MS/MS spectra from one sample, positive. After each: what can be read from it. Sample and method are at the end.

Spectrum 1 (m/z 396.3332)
# vs (>60%)
89.060 [C4H9O2+]
# s (25-60%)
85.102 [C6H13+],133.086 [C6H13O3+]
# m (5-25%)
83.086 [C6H11+],239.149,379.306 [C20H43O6+ (NH3 lost)]
# w (<5%)
123.989,125.039,135.002,363.929
Interpretation: [M+NH4]+ of C20H42O6; a weak lead is 2-[2-[2-[2-(2-decoxyethoxy)ethoxy]ethoxy]ethoxy]ethanol, CCCCCCCCCCOCCOCCOCCOCCOCCO or something close to it. RT = 39.6 min.
Candidates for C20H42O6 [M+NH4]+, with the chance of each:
2-[2-[2-[2-(2-decoxyethoxy)ethoxy]ethoxy]ethoxy]ethanol, CCCCCCCCCCOCCOCCOCCOCCOCCO (0.31)
CCCCC(C)CCCCOCCOCCOCCOCCOCCO (0.06)
CCCCCCC(C)CCOCCOCCOCCOCCOCCO (0.05)
CC(C)CCCCCCCOCCOCCOCCOCCOCCO (0.04)
CCCCCC(C)CCCOCCOCCOCCOCCOCCO (0.04)
none of these (0.50)

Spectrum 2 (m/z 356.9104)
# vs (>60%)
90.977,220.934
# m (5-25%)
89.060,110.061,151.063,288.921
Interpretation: Low-mass fragments fit 110.061 C6H8NO+, 89.060 C4H9O2+. RT = 39.6 min

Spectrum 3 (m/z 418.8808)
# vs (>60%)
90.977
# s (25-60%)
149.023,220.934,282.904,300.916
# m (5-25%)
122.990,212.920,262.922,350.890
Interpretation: Likely inorganic or metal-containing ion. RT = 39.3 min

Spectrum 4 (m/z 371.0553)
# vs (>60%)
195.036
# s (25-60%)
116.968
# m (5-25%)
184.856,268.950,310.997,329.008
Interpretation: Likely metal adduct ion. RT = 39.4 min

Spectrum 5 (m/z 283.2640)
# vs (>60%)
89.060,114.962
# s (25-60%)
83.086 [C6H11+],133.086
# m (5-25%)
81.071 [C6H9+],85.102 [C6H13+],93.071 [C7H9+],95.086 [C7H11+],97.065 [C6H9O+],97.102 [C7H13+],107.086 [C8H11+],109.102 [C8H13+],111.081 [C7H11O+],111.117 [C8H15+],121.102 [C9H13+],123.117 [C9H15+],125.096 [C8H13O+],135.117 [C10H15+],139.112 [C9H15O+],149.133 [C11H17+],153.127 [C10H17O+],163.148,167.142,171.024,177.113,177.164,191.180,247.242
Interpretation: Composition C18H35O2+; not identified further. RT = 39.6 min

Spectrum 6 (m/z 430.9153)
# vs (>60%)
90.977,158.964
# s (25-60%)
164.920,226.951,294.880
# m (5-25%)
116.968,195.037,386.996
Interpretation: Probably not a sample metabolite as such: salt cluster ion, C6H6O12Na7+. RT = 39.4 min

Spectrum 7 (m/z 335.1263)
# vs (>60%)
89.060,335.125 [precursor]
# s (25-60%)
85.102 [C6H13+]
# m (5-25%)
92.105,107.070 [C4H11O3+],133.086,195.123
# w (<5%)
134.952,223.865
Interpretation: Likely formula C19H20O4 ([M+Na]+, ion C19H20NaO4+). Another ion of the same compound would help confirm this. RT = 39.2 min

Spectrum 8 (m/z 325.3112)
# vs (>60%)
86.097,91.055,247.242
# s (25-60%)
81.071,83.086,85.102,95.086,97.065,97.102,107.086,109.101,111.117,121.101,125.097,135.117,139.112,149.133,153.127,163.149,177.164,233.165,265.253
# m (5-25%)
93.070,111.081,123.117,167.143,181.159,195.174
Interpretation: Low-mass fragments fit 125.097 C8H13O+, 123.117 C9H15+, 121.101 C9H13+, 111.117 C8H15+, 111.081 C7H11O+, 109.101 C8H13+, 107.086 C8H11+, 97.102 C7H13+, 97.065 C6H9O+, 95.086 C7H11+, 93.070 C7H9+, 91.055 C7H7+, 86.097 C5H12N+, 85.102 C6H13+, 83.086 C6H11+, 81.071 C6H9+. Possible markers: 91.055 (benzyl or tropylium), 86.097 (leucine or isoleucine immonium). RT = 39.6 min

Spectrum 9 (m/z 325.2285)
# vs (>60%)
83.086 [C6H11+],86.097 [C5H12N+],91.055 [C7H7+],97.102 [C7H13+],135.117 [C10H15+],247.242,265.253
# s (25-60%)
81.071 [C6H9+],85.102 [C6H13+],95.086 [C7H11+],97.065 [C6H9O+],107.086 [C8H11+],109.101 [C8H13+],111.117 [C8H15+],121.102 [C9H13+],125.096 [C8H13O+],139.112 [C9H15O+],149.133 [C11H17+],153.127,163.148 [C12H19+],177.164 [C13H21+],191.179,233.165,325.227 [precursor]
# m (5-25%)
93.070 [C7H9+],123.117 [C9H15+],167.143 [C11H19O+],181.159 [C12H21O+]
Interpretation: Composition C21H29N2O+; not identified further. RT = 39.6 min

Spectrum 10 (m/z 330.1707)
# vs (>60%)
133.065 [C9H9O+]
# s (25-60%)
98.985,105.070 [C8H9+],107.050 [C7H7O+],121.065 [C8H9O+],163.075 [C10H11O2+]
# m (5-25%)
90.977,91.055 [C7H7+],145.065 [C10H9O+],147.080 [C10H11O+],159.080 [C11H11O+],171.080,177.091 [C11H13O2+],189.091 [C12H13O2+]
# w (<5%)
131.085 [C10H11+]
Interpretation: [M+NH4]+ of C19H20O4; a weak lead is c1cc(OCC2CO2)ccc1Cc1ccc(OCC2CO2)cc1 or something close to it. RT = 39.2 min.
Candidates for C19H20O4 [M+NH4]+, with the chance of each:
c1cc(OCC2CO2)ccc1Cc1ccc(OCC2CO2)cc1 (0.18)
c1ccc(OCC2CO2)c(Cc2ccccc2OCC2CO2)c1 (0.12)
c1ccc(OCC2CO2)c(Cc2ccc(OCC3CO3)cc2)c1 (0.07)
none of these (0.63)

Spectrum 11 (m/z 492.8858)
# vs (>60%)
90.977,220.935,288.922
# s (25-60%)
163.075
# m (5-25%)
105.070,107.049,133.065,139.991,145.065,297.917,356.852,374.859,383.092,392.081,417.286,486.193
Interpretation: Low-mass fragments fit 107.049 C7H7O+, 105.070 C8H9+. RT = 39.5 min

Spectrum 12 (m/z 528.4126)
# vs (>60%)
89.060 [C4H9O2+],133.086 [C6H13O3+]
# s (25-60%)
85.102 [C6H13+],324.894
# m (5-25%)
83.087 [C6H11+],87.045 [C4H7O2+],90.977,92.104,177.112 [C8H17O4+]
# w (<5%)
75.946
Interpretation: [M+NH4]+ of C26H54O9; a weak lead is CCCCCCCCCCOCCOCCOCCOCCOCCOCCOCCOCCO or something close to it. RT = 39.7 min.
Candidates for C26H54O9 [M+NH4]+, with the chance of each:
CCCCCCCCCCOCCOCCOCCOCCOCCOCCOCCOCCO (0.29)
CC(C)CCCCCCCOCCOCCOCCOCCOCCOCCOCCOCCO (0.08)
CCCCCC(CCC)COCCOCCOCCOCCOCCOCCOCCOCCO (0.04)
none of these (0.59)

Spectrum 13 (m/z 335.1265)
# vs (>60%)
89.060,335.125 [precursor]
# s (25-60%)
85.102 [C6H13+],133.086
# m (5-25%)
151.097,177.112,195.123
Interpretation: Tentative composition C19H20NaO4+. Another ion of the same compound would help confirm this. RT = 39.5 min

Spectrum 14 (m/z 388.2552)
# vs (>60%)
89.060 [C4H9O2+ (piece *CCOCCO)],133.086 [C6H13O3+ (piece *CCOCCOCCO)]
# s (25-60%)
116.969
# m (5-25%)
177.112 [C8H17O4+ (piece *CCOCCOCCOCCO)],195.036
# w (<5%)
89.992,160.117,361.836
Interpretation: Likely Octaethylene glycol, OCCOCCOCCOCCOCCOCCOCCOCCO (C16H34O9, [M+NH4]+). Class: Organooxygen compounds. RT = 39.6 min.
Candidates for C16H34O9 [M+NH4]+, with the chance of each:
Octaethylene glycol, OCCOCCOCCOCCOCCOCCOCCOCCO (0.88)
none of these (0.12)

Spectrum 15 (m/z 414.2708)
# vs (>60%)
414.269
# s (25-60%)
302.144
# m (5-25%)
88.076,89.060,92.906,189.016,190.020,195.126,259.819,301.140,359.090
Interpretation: Low-mass fragments fit 89.060 C4H9O2+, 88.076 C4H10NO+. Possible markers: 89.060 (polyethylene glycol unit). RT = 39.3 min

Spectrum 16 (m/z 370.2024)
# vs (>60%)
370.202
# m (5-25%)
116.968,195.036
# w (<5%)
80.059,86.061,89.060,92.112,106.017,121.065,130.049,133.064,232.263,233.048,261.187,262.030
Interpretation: Low-mass fragments fit 89.060 C4H9O2+, 86.061 C4H8NO+. Possible markers: 89.060 (polyethylene glycol unit). RT = 39.4 min

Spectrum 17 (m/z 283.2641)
# vs (>60%)
89.060,114.962
# s (25-60%)
81.071 [C6H9+],83.086 [C6H11+],95.086 [C7H11+],97.102 [C7H13+],133.086
# m (5-25%)
85.102 [C6H13+],93.071 [C7H9+],97.066 [C6H9O+],107.086 [C8H11+],109.102 [C8H13+],111.081 [C7H11O+],111.117 [C8H15+],121.102 [C9H13+],123.117 [C9H15+],125.096 [C8H13O+],135.117 [C10H15+],139.112 [C9H15O+],149.132 [C11H17+],153.127 [C10H17O+],163.148,167.143 [C11H19O+],171.024,177.164,191.179,247.242 [C18H31+ (2 H2O lost)]
Interpretation: Composition C18H35O2+; not identified further. RT = 39.3 min

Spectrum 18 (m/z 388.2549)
# vs (>60%)
89.060 [C4H9O2+ (piece *CCOCCO)],133.086 [C6H13O3+ (piece *CCOCCOCCO)]
# s (25-60%)
116.968,195.036
# m (5-25%)
177.112
# w (<5%)
353.142,371.229 [C16H35O9+ (NH3 lost)]
Interpretation: Likely Octaethylene glycol, OCCOCCOCCOCCOCCOCCOCCOCCO (C16H34O9, [M+NH4]+). RT = 39.3 min.
Candidates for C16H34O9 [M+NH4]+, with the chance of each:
Octaethylene glycol, OCCOCCOCCOCCOCCOCCOCCOCCO (0.79)
none of these (0.21)

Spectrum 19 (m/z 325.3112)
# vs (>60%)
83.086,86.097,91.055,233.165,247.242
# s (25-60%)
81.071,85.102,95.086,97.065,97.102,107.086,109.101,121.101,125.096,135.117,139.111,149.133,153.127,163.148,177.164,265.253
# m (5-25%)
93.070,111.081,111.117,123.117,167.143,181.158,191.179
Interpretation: Low-mass fragments fit 167.143 C11H19O+, 125.096 C8H13O+, 123.117 C9H15+, 121.101 C9H13+, 111.117 C8H15+, 111.081 C7H11O+, 109.101 C8H13+, 107.086 C8H11+, 97.102 C7H13+, 97.065 C6H9O+, 95.086 C7H11+, 93.070 C7H9+, 91.055 C7H7+, 86.097 C5H12N+, 85.102 C6H13+, 83.086 C6H11+, 81.071 C6H9+. Possible markers: 91.055 (benzyl or tropylium), 86.097 (leucine or isoleucine immonium). RT = 39.3 min

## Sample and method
Organism or sample type: Homo sapiens
Acquired on: Exactive (Thermo Scientific)
Preparation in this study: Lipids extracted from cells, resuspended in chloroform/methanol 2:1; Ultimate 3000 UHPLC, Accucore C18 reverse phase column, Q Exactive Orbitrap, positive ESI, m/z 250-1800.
Run details: extract: chloroform/methanol; strain: HepG2; treatment: palmitate; material: hepatoma cells
Project: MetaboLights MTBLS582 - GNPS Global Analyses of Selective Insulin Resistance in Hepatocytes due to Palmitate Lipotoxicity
